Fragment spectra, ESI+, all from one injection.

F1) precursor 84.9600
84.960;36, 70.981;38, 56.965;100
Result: Probably not a sample metabolite as such: calcium adduct ion, CaCHO2+. Elutes at 29.6 min.

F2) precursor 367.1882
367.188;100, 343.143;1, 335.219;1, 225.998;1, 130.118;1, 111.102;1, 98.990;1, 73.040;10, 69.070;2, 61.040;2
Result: Ion formula C21H28NaO4+; adduct and structure open. Another ion of the same compound would help confirm this. Elutes at 29.6 min.

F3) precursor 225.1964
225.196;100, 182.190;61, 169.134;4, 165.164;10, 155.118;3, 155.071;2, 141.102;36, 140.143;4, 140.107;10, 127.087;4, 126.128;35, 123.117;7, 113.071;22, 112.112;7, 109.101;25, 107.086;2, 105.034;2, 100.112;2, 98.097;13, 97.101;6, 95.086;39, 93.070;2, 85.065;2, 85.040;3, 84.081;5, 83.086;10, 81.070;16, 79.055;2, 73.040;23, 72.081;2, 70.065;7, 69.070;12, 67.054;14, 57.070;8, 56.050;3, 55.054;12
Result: C13H25N2O+; most likely C13H24N2O as [M+H]+. No structure assigned. A better scan would help confirm this. Elutes at 29.7 min.
Peaks: 55.054: C4H7+ | 56.050: C3H6N+ | 57.070: C4H9+ | 67.054: C5H7+ | 69.070: C5H9+ | 70.065: C4H8N+ | 73.040: C2H5N2O+ | 81.070: C6H9+ | 83.086: C6H11+ | 84.081: C5H10N+ | 85.040: C3H5N2O+ | 95.086: C7H11+ | 97.101: C7H13+ | 98.097: C6H12N+ | 100.112: C6H14N+ | 109.101: C8H13+ | 112.112: C7H14N+ | 113.071: C5H9N2O+ | 123.117: C9H15+ | 126.128: C8H16N+ loss of C5H9NO | 127.087: C6H11N2O+ loss of C7H14 | 140.107: C8H14NO+ loss of C5H11N | 140.143: C9H18N+ loss of C4H7NO | 141.102: C7H13N2O+ loss of C6H12 | 155.118: C8H15N2O+ loss of C5H10 | 165.164: C12H21+ loss of CH4N2O | 169.134: C9H17N2O+ loss of C4H8 | 182.190: C12H24N+ loss of HNCO | 225.196: C13H25N2O+ precursor

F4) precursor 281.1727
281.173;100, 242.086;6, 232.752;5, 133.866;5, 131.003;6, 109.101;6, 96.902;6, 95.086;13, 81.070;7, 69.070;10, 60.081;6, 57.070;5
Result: Tentative composition C14H26NaO4+. Elutes at 29.7 min.
Peaks: 57.070: C4H9+ | 69.070: C5H9+ | 81.070: C6H9+ | 95.086: C7H11+ | 109.101: C8H13+ | 281.173: C14H26NaO4+ precursor
Possible structures for C14H26O4 [M+Na]+ (probability): 46% Tetradecanedioic acid, O=C(O)CCCCCCCCCCCCC(=O)O | 54% none of these

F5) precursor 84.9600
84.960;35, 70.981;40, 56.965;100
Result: Probably not a sample metabolite as such: calcium adduct ion, CaCHO2+. Elutes at 29.8 min.

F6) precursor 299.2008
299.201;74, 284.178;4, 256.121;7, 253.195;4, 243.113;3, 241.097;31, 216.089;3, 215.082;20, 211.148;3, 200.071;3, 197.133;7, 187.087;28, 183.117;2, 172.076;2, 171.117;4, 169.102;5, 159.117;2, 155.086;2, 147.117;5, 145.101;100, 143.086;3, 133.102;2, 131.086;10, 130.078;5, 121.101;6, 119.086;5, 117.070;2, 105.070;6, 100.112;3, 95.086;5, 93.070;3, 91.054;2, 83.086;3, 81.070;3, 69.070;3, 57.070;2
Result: Tentative composition C20H27O2+. Elutes at 29.8 min.
Peaks: 95.086: C7H11+ | 105.070: C8H9+ | 119.086: C9H11+ | 121.101: C9H13+ | 131.086: C10H11+ | 145.101: C11H13+ | 147.117: C11H15+ | 169.102: C13H13+ | 197.133: C15H17+ | 299.201: C20H27O2+ precursor
Possible structures (probability): 30% CC(C)(O)c1ccc2c(c1)CCC1C(C)(C(=O)O)CCCC21C as [M+H-H2O]+ | 8% C=C(C)c1ccc2c(c1)CCC1C(C)(C(=O)O)CCCC21C as [M+H]+ | 4% C=CCc1ccc2c(c1)CCC1C(C)(C(=O)O)CCCC21C as [M+H]+ | 58% none of these

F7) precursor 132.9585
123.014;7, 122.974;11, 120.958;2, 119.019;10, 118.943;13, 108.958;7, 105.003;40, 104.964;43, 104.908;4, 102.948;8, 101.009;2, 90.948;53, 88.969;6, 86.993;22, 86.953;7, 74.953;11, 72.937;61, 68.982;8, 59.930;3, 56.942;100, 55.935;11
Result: Reads as inorganic or metal-containing ion. Elutes at 29.8 min.

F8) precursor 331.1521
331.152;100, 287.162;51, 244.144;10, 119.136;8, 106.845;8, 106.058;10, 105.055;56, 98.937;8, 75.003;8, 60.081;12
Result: Tentative composition C17H24NaO5+. Elutes at 29.8 min.
Peaks: 105.055: C4H9O3+ | 244.144: C14H21NaO2+• | 287.162: C16H24NaO3+ loss of CO2 | 331.152: C17H24NaO5+ precursor

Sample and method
Source: Mus musculus
MS platform: Orbitrap ID-X
Preparation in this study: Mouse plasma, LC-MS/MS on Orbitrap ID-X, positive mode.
Material: plasma
Treatment: Bothrops atrox venom
Time: 6 h
Method: positive mode, Orbitrap ID-X
Dataset: Snake Metabolomics bothrops Daboia
Accession: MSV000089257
